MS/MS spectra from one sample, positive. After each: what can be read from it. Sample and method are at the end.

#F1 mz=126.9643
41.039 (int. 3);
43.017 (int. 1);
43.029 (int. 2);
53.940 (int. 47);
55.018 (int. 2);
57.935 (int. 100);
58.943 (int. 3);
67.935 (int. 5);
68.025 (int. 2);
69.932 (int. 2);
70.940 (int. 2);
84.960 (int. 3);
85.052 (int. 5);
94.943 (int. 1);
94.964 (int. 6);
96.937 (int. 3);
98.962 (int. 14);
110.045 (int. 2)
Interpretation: Likely inorganic or metal-containing ion.

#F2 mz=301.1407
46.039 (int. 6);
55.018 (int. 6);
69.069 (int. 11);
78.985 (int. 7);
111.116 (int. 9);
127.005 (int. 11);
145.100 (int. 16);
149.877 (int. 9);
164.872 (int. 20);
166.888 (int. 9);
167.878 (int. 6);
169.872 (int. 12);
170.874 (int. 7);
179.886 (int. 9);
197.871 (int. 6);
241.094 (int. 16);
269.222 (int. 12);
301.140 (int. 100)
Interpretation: Tentative composition C16H22NaO4+.

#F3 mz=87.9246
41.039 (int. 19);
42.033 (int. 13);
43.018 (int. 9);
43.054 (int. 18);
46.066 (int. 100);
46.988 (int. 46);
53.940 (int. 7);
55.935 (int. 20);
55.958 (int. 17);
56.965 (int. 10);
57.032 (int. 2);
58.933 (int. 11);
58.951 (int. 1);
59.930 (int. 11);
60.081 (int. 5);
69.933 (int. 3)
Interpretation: Losses from the precursor: CO to 59.930.

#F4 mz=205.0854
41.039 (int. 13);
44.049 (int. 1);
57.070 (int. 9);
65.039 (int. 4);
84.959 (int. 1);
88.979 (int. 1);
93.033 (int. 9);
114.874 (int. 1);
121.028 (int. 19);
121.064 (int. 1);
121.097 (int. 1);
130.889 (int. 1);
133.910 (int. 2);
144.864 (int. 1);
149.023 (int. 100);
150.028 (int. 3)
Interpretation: Likely Monobutyl phthalate, CCCCOC(=O)c1ccccc1C(=O)O (C12H14O4, [M+H-H2O]+). Likely class: Benzene and substituted derivatives.
Annotated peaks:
41.039 = C3H5+
57.070 = C4H9+ (piece *CCCC)
65.039 = C5H5+
93.033 = C6H5O+
121.028 = C7H5O2+ (piece *c1ccccc1C(=O)O)
149.023 = C8H5O3+ (piece *C(=O)c1ccccc1C(=O)O)
Structure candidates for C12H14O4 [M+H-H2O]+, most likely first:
Monobutyl phthalate, CCCCOC(=O)c1ccccc1C(=O)O 0.80
none of these 0.20

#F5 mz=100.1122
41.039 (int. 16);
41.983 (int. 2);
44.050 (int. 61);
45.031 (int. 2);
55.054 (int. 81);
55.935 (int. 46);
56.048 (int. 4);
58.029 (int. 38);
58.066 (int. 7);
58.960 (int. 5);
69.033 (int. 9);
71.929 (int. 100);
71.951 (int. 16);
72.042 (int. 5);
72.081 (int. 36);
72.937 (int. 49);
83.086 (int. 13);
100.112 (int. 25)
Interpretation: Ion C6H14N+, likely [M+H]+ of C6H13N; structure open.

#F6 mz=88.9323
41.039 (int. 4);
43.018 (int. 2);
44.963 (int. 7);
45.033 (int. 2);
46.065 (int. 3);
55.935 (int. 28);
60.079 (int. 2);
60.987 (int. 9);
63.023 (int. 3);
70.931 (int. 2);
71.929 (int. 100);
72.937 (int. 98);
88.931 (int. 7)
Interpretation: Likely inorganic or metal-containing ion.

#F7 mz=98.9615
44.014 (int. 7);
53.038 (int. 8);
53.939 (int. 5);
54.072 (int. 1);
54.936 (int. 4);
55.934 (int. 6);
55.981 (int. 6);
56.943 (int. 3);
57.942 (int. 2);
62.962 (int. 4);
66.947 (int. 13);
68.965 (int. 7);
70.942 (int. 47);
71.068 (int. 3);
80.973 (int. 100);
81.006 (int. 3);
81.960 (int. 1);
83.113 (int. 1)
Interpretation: Likely inorganic or metal-containing ion.

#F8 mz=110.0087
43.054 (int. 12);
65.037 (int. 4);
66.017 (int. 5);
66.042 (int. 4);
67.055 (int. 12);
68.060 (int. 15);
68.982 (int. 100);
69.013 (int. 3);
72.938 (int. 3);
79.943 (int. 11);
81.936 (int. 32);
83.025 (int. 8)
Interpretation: Likely inorganic or metal-containing ion.

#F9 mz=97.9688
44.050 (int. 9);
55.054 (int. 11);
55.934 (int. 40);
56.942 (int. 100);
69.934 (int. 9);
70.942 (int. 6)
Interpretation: Likely inorganic or metal-containing ion.

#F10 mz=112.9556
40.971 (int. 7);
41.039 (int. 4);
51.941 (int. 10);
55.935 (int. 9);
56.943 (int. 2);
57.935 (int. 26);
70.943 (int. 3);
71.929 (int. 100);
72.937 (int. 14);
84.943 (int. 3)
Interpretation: Likely inorganic or metal-containing ion.

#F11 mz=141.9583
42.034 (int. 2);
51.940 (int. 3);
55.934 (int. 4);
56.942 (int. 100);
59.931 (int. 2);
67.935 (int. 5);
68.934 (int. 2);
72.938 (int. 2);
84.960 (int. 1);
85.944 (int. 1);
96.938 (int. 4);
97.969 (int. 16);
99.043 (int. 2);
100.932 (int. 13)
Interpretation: Likely inorganic or metal-containing ion.

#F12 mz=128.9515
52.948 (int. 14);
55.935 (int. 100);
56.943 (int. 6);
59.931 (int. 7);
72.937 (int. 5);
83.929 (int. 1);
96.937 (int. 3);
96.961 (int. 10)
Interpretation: Likely inorganic or metal-containing ion.

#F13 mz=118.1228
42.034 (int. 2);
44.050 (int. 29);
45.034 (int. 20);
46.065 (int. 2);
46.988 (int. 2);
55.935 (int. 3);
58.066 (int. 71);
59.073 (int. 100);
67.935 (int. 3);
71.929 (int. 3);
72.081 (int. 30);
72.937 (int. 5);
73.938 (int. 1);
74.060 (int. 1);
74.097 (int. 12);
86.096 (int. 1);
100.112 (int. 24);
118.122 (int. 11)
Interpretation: Likely N,N-Diethylethanolamine, CCN(CC)CCO (C6H15NO, [M+H]+). Likely class: Organonitrogen compounds.
Annotated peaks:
44.050 = C2H6N+
45.034 = C2H5O+
58.066 = C3H8N+
72.081 = C4H10N+
74.097 = C4H12N+
100.112 = C6H14N+
118.122 = C6H16NO+ precursor
Structure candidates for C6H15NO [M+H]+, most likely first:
N,N-Diethylethanolamine, CCN(CC)CCO 0.80
none of these 0.20

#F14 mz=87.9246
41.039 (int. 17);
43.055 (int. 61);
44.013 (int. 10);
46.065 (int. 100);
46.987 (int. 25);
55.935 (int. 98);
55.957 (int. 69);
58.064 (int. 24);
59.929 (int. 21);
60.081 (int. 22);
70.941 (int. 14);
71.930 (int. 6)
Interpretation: Losses from the precursor: CO to 59.929.

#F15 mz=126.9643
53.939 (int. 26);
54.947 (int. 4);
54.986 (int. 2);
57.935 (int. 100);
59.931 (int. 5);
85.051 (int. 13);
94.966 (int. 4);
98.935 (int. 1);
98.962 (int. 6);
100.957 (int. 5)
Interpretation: Likely inorganic or metal-containing ion.

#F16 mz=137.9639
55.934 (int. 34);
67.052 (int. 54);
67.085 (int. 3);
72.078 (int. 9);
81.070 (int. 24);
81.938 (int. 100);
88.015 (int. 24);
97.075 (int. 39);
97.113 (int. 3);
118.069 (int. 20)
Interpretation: Unassigned.

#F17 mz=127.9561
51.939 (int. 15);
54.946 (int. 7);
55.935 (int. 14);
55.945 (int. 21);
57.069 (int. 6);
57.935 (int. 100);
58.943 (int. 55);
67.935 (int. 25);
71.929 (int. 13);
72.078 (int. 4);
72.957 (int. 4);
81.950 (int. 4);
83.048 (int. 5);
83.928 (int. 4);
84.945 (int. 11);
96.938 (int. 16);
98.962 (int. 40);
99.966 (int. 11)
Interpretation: Likely inorganic or metal-containing ion.

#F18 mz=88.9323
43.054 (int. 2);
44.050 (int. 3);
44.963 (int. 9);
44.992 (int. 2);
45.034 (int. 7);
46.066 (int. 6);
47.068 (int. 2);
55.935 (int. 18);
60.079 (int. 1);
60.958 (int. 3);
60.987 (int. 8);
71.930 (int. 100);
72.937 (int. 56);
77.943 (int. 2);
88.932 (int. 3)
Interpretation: Likely inorganic or metal-containing ion.

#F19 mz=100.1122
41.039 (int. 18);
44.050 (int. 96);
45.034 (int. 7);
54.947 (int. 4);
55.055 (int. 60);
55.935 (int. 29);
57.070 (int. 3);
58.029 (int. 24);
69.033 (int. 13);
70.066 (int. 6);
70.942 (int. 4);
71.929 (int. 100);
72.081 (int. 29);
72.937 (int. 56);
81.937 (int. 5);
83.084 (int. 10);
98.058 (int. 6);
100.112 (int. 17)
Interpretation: Tentative composition C6H14N+. This spectrum alone may not be enough to confirm it.

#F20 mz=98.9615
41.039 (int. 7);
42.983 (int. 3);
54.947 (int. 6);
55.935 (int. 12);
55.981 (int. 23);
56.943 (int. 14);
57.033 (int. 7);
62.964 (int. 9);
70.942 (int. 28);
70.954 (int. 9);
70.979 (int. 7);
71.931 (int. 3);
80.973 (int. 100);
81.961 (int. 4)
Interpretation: Likely inorganic or metal-containing ion.

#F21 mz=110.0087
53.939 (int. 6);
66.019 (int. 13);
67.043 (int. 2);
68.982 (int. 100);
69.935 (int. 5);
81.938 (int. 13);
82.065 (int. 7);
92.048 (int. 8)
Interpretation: Likely inorganic or metal-containing ion.

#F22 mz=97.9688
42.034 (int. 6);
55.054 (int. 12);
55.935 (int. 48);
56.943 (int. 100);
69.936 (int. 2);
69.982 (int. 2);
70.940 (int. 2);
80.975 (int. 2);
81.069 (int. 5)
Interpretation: Likely inorganic or metal-containing ion.

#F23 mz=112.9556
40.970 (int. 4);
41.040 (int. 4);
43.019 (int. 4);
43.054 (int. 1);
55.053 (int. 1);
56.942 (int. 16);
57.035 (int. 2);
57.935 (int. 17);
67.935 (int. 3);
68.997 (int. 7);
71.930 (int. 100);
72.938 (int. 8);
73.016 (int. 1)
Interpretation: Likely inorganic or metal-containing ion.

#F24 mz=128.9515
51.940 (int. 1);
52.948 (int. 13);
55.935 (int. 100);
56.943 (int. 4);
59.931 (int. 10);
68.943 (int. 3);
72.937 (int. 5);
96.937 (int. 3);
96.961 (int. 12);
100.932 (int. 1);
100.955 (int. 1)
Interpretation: Likely inorganic or metal-containing ion.

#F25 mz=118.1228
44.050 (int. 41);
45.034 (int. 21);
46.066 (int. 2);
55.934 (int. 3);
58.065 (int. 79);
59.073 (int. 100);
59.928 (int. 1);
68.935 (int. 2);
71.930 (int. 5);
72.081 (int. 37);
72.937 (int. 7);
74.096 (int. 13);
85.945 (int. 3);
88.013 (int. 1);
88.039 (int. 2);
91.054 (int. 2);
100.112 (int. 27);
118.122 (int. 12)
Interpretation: Likely N,N-Diethylethanolamine, CCN(CC)CCO (C6H15NO, [M+H]+). Likely class: Organonitrogen compounds.
Annotated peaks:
44.050 = C2H6N+
45.034 = C2H5O+
58.065 = C3H8N+
72.081 = C4H10N+
74.096 = C4H12N+
100.112 = C6H14N+
118.122 = C6H16NO+ precursor
Structure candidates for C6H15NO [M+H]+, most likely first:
N,N-Diethylethanolamine, CCN(CC)CCO 0.80
none of these 0.20

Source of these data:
Organism: Homo sapiens
Instrument: 6545 Q-TOF LC/MS
Study: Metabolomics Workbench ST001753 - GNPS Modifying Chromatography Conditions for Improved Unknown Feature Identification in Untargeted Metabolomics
